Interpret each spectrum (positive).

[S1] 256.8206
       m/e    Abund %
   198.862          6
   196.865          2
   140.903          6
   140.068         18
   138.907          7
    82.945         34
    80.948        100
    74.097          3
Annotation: Reads as inorganic or metal-containing ion. RT = 0.3 min

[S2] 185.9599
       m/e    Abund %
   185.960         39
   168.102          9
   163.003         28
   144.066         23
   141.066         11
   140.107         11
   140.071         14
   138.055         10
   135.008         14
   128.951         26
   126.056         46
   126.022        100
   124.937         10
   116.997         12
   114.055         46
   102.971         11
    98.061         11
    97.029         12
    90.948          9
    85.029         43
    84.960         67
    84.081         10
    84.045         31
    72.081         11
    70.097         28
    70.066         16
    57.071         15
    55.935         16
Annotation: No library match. No confident formula. RT = 0.3 min

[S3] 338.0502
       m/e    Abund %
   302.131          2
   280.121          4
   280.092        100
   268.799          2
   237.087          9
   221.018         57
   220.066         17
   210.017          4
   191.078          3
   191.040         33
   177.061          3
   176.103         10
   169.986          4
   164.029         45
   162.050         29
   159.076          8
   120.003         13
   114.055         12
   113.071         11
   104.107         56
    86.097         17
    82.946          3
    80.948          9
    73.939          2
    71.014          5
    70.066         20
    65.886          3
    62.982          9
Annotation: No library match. No confident formula. Low-mass fragments fit 104.107 C5H14NO+, 86.097 C5H12N+, 70.066 C4H8N+. Commonly read as 104.107 (choline), 86.097 (leucine or isoleucine immonium), 70.066 (proline immonium), though other structures fit. RT = 0.3 min

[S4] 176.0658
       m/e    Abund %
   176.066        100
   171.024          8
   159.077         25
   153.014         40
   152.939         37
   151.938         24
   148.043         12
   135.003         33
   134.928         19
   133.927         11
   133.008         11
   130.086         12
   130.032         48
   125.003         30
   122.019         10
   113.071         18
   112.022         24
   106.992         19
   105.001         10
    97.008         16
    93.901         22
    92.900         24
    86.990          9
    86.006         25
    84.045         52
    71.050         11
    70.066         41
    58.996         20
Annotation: Ion formula probably C5H10N3O4+. Possibly formed in the source. Some main peaks are unassigned, so the spectrum may be mixed. RT = 0.5 min

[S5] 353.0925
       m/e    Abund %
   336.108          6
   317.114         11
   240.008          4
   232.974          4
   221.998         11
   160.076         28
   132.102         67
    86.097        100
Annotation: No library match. Candidate ion formulas, none certain: C14H17N4O5S+ 0.11. Low-mass fragments fit 86.097 C5H12N+. Commonly read as 86.097 (leucine or isoleucine immonium), though other structures fit. RT = 0.5 min

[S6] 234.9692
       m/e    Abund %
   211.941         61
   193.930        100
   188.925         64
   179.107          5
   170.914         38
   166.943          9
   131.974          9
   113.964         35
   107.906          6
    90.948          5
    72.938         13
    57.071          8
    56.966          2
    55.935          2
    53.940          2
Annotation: Probably not a sample metabolite as such: iron adduct ion, FeC6H10NO3Cl+. RT = 0.6 min

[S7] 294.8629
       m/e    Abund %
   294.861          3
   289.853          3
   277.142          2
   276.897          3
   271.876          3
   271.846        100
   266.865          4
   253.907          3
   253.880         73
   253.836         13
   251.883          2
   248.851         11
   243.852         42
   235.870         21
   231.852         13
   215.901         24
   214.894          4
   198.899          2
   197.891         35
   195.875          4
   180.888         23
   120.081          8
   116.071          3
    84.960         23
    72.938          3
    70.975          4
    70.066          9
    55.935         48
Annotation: Reads as inorganic or metal-containing ion. RT = 0.8 min

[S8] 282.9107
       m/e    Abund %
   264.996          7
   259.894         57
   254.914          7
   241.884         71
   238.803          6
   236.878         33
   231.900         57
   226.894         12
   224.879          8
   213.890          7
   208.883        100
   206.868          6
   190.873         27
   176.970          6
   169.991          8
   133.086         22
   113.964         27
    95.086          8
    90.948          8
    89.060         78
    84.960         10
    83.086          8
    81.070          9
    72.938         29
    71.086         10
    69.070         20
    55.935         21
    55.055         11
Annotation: Reads as inorganic or metal-containing ion. RT = 0.8 min

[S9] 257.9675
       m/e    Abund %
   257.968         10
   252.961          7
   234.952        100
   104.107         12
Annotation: Reads as inorganic or metal-containing ion. RT = 0.8 min

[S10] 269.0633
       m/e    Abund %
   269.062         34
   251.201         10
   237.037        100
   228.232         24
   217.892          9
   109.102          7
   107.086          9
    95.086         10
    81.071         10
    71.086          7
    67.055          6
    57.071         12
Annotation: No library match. Candidate ion formulas, none certain: C16H13O2S+ 0.48; C10H14NaO7+ 0.44. Losses from the precursor: CH4O to 237.037. Low-mass fragments fit 81.071 C6H9+, 71.086 C5H11+, 57.071 C4H9+. RT = 2.1 min

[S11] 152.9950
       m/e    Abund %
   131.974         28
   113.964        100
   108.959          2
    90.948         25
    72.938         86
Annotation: Reads as inorganic or metal-containing ion. RT = 2.3 min

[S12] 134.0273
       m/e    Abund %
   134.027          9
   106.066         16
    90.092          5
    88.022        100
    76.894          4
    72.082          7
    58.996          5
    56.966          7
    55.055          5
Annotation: Likely Thiazolidine-4-carboxylic acid, O=C(O)C1CSCN1 (C4H7NO2S, [M+H]+). Class: Carboxylic acids and derivatives. RT = 2.6 min.
Possible structures for C4H7NO2S [M+H]+ (probability): Thiazolidine-4-carboxylic acid, O=C(O)C1CSCN1 (0.82) | other (0.18)

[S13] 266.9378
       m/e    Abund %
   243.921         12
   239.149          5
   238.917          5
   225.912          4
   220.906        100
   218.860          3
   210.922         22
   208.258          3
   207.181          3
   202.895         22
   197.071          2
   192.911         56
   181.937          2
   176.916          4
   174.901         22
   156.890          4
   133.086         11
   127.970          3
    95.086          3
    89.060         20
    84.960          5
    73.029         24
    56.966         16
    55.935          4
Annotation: Reads as inorganic or metal-containing ion. RT = 3.1 min

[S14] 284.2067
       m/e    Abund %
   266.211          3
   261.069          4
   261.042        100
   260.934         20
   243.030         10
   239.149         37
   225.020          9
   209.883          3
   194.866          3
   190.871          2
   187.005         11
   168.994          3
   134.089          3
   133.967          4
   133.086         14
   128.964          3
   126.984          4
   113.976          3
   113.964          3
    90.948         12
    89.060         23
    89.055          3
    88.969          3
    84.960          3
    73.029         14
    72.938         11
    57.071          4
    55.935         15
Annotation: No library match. No confident formula. Losses from the precursor: C2H7N to 239.149. Low-mass fragments fit 73.029 C3H5O2+. RT = 3.8 min

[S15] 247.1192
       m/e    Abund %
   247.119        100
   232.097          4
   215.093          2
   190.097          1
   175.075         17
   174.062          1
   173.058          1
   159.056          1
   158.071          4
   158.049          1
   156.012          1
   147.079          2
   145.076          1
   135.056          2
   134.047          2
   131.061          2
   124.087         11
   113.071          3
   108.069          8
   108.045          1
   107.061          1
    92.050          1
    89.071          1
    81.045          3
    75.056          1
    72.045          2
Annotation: Fragments: 158.071 C9H8N3+, 124.087 C6H10N3+. [M+H]+ of C12H14N4O2; best candidate, uncertain: 4-N-(2,6-dimethoxypyrimidin-4-yl)benzene-1,4-diamine, COc1cc(Nc2ccc(N)cc2)nc(OC)n1. RT = 4.2 min.
Possible structures for C12H14N4O2 [M+H]+ (probability): 4-N-(2,6-dimethoxypyrimidin-4-yl)benzene-1,4-diamine, COc1cc(Nc2ccc(N)cc2)nc(OC)n1 (0.56) | other (0.44)

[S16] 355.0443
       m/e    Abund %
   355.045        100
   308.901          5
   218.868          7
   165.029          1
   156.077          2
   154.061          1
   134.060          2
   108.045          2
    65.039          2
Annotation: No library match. No confident formula. Low-mass fragments fit 108.045 C6H6NO+, 65.039 C5H5+. RT = 4.3 min

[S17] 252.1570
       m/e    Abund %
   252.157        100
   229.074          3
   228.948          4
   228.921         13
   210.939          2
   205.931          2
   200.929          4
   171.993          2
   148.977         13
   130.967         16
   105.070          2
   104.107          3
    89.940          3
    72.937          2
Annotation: Composition C12H23NNaO3+; not identified further. Another ion of the same compound would help confirm this. RT = 4.5 min

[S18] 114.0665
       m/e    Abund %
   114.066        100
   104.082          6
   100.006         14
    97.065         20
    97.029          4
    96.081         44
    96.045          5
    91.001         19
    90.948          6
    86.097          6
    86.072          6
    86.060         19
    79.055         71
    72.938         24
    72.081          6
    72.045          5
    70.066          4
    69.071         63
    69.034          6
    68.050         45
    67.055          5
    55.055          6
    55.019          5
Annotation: Composition C4H8N3O+; not identified further. RT = 4.6 min

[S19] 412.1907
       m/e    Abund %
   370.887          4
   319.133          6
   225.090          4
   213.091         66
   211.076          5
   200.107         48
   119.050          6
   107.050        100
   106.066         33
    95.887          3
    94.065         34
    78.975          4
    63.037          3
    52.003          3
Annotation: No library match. Candidate ion formulas, none certain: C27H26NO3+ 0.78. If right, neutral C27H25NO3, [M+H]+. Assuming C27H26NO3+: fragment formulas: 213.091 C14H13O2+, 200.107 C13H14NO+, 107.050 C7H7O+, 94.065 C6H8N+. RT = 5.3 min

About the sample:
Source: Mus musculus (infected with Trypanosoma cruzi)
Mass spectrometer: Q Exactive
Material: blood plasma
Health: acute Chagas disease
Treatment: vehicle
Latitude and longitude as deposited: 35.19 N, 97.44 W
Extract: methanol (100%)
Method: polar C18, positive mode, Q Exactive
Dataset: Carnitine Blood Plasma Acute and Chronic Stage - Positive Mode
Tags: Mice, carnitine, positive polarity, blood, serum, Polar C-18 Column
